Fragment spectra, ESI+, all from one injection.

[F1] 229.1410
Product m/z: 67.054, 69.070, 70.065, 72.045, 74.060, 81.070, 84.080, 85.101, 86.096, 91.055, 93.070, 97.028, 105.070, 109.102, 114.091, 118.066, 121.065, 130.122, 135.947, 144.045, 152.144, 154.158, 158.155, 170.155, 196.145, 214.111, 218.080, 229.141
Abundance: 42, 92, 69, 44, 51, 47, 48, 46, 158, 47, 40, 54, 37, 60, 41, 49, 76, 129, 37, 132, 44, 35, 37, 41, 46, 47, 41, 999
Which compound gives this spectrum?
By mass alone: 118.066 C8H8N+, 86.096 C5H12N+, 85.101 C6H13+, 84.080 C5H10N+, 70.065 C4H8N+, 67.054 C5H7+. Commonly read as 86.096 (leucine or isoleucine immonium), 84.080 (lysine or pipecolate immonium), 70.065 (proline immonium), though other structures fit. No confident formula. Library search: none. Observed at 653 s.

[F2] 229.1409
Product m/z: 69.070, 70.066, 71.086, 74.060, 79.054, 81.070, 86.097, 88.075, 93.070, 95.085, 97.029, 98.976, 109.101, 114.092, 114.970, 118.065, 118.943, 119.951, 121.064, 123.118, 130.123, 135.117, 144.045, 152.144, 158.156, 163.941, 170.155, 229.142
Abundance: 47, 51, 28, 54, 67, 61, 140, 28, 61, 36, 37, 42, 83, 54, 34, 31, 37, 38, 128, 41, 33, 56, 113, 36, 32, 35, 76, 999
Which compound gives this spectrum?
By mass alone: 152.144 C10H18N+, 118.065 C8H8N+, 86.097 C5H12N+, 71.086 C5H11+, 70.066 C4H8N+. Commonly read as 86.097 (leucine or isoleucine immonium), 70.066 (proline immonium), though other structures fit. No confident formula. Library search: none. Observed at 655 s.

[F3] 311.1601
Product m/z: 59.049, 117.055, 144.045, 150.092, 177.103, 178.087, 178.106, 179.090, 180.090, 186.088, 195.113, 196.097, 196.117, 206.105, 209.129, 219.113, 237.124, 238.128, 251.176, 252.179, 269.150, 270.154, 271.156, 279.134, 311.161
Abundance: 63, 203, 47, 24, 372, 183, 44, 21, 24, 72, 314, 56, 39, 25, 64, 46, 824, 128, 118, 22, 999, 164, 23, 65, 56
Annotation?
Neutral losses: C2H2O to 269.150. By mass alone: 117.055 C5H9O3+, 59.049 C3H7O+. Formula candidates: C15H23N2O5+, score 0.40. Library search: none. Observed at 655 s.

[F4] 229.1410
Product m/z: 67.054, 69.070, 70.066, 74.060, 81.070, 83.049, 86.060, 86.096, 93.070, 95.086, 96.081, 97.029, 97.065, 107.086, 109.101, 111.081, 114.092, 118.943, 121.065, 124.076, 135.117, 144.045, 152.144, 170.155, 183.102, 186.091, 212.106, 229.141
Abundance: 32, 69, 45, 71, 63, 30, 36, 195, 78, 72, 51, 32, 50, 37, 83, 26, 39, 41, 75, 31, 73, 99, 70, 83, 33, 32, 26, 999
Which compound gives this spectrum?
By mass alone: 152.144 C10H18N+, 96.081 C6H10N+, 86.096 C5H12N+, 70.066 C4H8N+. Commonly read as 86.096 (leucine or isoleucine immonium), 70.066 (proline immonium), though other structures fit. No confident formula. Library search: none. Observed at 657 s.

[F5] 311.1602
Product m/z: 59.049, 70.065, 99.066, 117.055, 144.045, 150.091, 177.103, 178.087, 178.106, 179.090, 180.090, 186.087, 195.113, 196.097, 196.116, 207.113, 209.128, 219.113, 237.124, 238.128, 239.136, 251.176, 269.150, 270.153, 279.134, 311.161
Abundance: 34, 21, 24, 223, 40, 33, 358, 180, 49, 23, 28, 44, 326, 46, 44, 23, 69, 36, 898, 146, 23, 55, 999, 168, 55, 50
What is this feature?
Neutral losses: C2H2O to 269.150. By mass alone: 117.055 C5H9O3+. Formula candidates: C15H23N2O5+, score 0.26. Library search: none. Observed at 657 s.

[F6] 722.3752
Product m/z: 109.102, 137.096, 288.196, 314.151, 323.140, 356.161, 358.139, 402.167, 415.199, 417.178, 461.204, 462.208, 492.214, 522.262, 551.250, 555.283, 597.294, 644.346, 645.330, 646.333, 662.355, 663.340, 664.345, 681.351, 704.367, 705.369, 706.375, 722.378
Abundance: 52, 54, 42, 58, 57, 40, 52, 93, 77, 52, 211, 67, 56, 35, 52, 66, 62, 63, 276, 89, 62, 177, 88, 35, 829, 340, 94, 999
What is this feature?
Neutral losses: H2O to 704.367. By mass alone: 137.096 C9H13O+, 109.102 C8H13+. No confident formula. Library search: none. Observed at 657 s.

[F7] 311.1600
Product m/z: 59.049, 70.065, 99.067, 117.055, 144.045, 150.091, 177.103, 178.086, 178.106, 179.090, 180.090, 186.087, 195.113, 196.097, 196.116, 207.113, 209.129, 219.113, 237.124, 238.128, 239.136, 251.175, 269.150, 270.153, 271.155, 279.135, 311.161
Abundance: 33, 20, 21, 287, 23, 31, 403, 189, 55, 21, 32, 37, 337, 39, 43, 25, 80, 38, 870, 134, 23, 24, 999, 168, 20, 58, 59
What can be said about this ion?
Neutral losses: C2H2O to 269.150. By mass alone: 117.055 C5H9O3+. Formula candidates: C15H23N2O5+, score 0.40. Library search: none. Observed at 658 s.

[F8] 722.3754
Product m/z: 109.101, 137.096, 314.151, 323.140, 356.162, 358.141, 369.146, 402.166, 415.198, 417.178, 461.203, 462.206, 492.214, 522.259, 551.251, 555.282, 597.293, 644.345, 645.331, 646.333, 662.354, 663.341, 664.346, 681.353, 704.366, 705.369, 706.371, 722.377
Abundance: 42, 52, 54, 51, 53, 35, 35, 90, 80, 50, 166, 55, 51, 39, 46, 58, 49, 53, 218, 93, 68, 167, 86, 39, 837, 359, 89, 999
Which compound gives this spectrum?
Neutral losses: H2O to 704.366. By mass alone: 137.096 C9H13O+, 109.101 C8H13+. No confident formula. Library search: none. Observed at 659 s.

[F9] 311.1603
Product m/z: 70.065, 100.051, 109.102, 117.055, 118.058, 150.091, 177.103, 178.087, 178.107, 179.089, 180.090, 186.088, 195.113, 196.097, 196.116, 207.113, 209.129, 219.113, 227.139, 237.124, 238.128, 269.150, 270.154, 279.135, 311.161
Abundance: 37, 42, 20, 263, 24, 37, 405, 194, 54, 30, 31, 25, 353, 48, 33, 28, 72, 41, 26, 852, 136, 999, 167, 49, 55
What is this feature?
Neutral losses: C2H2O to 269.150. By mass alone: 117.055 C5H9O3+. Formula candidates: C15H23N2O5+, score 0.27. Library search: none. Observed at 661 s.

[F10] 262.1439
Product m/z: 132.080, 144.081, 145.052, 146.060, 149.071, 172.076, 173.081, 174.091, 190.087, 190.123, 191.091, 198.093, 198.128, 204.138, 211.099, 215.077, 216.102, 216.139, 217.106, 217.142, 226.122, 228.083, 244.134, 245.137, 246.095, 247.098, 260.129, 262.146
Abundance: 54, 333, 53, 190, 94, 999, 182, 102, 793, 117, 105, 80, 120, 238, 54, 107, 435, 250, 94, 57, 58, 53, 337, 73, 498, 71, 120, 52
ion: C9H10N+, C10H10N+, -, C9H8NO+, -, C11H10NO+ (loss of C4H10O2), -, C11H12NO+ (loss of C4H8O2), C11H12NO2+ (loss of C4H8O), C12H16NO+ (loss of C3H4O2), -, -, C14H16N+ (loss of CH2O2 + H2O), C13H18NO+ (loss of C2H2O2), -, -, C13H14NO2+ (loss of C2H6O), C14H18NO+ (loss of CH2O2), -, -, -, -, C15H18NO2+ (loss of H2O), -, -, -, -, C15H20NO3+ (precursor)
Which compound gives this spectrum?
C15H20NO3+; most likely C15H19NO3 as [M+H]+. No structure assigned. (p = 0.88). Observed at 662 s.

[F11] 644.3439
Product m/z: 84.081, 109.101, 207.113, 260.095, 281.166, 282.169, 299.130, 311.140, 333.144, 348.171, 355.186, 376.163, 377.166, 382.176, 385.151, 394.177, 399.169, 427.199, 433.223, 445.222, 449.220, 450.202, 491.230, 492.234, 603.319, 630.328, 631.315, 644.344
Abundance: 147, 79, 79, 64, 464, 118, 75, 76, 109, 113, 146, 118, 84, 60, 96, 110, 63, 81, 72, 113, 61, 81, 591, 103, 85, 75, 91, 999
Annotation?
By mass alone: 109.101 C8H13+, 84.081 C5H10N+. Commonly read as 84.081 (lysine or pipecolate immonium), though other structures fit. No confident formula. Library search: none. Observed at 662 s.

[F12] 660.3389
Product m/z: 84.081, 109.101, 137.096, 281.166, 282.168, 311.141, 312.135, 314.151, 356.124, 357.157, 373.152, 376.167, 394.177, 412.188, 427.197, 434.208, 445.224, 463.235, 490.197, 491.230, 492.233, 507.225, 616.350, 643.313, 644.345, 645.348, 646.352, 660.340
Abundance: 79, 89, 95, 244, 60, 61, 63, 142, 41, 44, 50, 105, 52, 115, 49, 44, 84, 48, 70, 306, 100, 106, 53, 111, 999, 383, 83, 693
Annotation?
Neutral losses: NH3 to 643.313. By mass alone: 137.096 C9H13O+, 109.101 C8H13+, 84.081 C5H10N+. No confident formula. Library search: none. Observed at 663 s.

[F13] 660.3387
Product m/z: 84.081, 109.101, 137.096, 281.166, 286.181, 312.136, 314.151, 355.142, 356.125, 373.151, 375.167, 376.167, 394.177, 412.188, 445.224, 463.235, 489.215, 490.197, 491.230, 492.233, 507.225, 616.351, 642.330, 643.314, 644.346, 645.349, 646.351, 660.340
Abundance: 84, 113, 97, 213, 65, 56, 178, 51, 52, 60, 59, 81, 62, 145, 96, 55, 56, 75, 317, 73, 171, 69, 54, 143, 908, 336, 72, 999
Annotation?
Neutral losses: NH3 to 643.314. By mass alone: 137.096 C9H13O+, 109.101 C8H13+, 84.081 C5H10N+. No confident formula. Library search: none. Observed at 665 s.

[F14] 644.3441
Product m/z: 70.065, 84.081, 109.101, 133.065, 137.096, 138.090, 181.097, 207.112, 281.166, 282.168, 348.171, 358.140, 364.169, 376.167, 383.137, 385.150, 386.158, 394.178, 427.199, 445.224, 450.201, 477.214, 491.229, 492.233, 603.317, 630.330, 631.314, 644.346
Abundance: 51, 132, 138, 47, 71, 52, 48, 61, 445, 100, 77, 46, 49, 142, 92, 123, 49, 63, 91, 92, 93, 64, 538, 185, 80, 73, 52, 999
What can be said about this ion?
By mass alone: 137.096 C9H13O+, 109.101 C8H13+, 84.081 C5H10N+, 70.065 C4H8N+. Commonly read as 84.081 (lysine or pipecolate immonium), though other structures fit. No confident formula. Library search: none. Observed at 665 s.

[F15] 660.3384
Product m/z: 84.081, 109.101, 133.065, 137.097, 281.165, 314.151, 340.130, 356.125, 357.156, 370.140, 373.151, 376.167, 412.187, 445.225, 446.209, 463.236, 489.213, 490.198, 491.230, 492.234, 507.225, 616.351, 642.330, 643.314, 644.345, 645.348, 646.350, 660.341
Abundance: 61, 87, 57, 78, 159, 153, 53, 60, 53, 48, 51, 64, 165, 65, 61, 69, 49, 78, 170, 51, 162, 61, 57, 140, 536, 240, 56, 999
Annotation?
Neutral losses: NH3 to 643.314, H2O to 642.330, CO2 to 616.351. By mass alone: 137.097 C9H13O+, 109.101 C8H13+, 84.081 C5H10N+. No confident formula. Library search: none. Observed at 666 s.

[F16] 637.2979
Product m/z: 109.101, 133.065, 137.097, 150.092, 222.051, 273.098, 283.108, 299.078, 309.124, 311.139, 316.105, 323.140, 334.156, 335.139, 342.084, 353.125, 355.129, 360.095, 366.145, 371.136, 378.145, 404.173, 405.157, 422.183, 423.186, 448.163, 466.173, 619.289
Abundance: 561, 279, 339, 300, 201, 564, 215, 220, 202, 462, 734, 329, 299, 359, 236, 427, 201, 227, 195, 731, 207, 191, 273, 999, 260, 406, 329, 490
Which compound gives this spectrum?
Neutral losses: H2O to 619.289. By mass alone: 150.092 C9H12NO+, 137.097 C9H13O+, 109.101 C8H13+. No confident formula. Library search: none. Observed at 671 s.

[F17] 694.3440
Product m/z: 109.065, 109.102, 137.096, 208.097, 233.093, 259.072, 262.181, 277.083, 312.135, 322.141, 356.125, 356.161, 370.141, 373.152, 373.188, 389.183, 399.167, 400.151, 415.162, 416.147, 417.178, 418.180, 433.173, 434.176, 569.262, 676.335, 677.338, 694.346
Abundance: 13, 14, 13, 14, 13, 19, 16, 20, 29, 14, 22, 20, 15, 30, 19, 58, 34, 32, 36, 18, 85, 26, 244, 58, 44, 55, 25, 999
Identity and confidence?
Neutral losses: H2O to 676.335. By mass alone: 137.096 C9H13O+, 109.102 C8H13+, 109.065 C7H9O+. No confident formula. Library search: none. Observed at 676 s.

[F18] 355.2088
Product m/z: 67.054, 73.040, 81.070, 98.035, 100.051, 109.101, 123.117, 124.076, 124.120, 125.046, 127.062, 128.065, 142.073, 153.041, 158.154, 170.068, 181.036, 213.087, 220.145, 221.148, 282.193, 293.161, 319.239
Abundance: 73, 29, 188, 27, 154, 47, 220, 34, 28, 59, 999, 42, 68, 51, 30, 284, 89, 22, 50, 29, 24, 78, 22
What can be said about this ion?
By mass alone: 123.117 C9H15+, 100.051 C3H6N3O+, 81.070 C6H9+, 67.054 C5H7+. Formula candidates: C15H27N6O4+, score 0.14. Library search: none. Observed at 680 s.

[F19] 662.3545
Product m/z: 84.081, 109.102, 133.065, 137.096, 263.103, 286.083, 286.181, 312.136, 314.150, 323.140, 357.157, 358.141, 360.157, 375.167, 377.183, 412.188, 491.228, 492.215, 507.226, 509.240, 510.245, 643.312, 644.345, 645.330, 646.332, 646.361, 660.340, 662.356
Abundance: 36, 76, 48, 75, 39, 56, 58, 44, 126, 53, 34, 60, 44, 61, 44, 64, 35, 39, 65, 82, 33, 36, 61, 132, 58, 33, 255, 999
ion: C5H10N+, C8H13+, C9H9O+, C9H13O+, C13H15N2O4+, C14H12N3O4+, C18H24NO2+, C17H18N3O3+, C17H20N3O3+, C19H19N2O3+, -, C18H20N3O5+, C18H22N3O5+, C18H23N4O5+, C18H25N4O5+, C22H26N3O5+, C27H31N4O5+, C27H30N3O6+, C27H31N4O6+, C27H33N4O6+, -, -, C36H46N5O6+ (loss of H2O), C36H45N4O7+ (loss of NH3), -, -, -, C36H48N5O7+ (precursor)
Annotation?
Best ion formula, uncertain: C36H48N5O7+. (p = 0.76). Observed at 681 s.

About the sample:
Species: Streptomyces
Mass spectrometer: maXis
Preparation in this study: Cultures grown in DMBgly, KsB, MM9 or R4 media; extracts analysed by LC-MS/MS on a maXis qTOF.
Strain: SW4
Medium: R4
Dataset: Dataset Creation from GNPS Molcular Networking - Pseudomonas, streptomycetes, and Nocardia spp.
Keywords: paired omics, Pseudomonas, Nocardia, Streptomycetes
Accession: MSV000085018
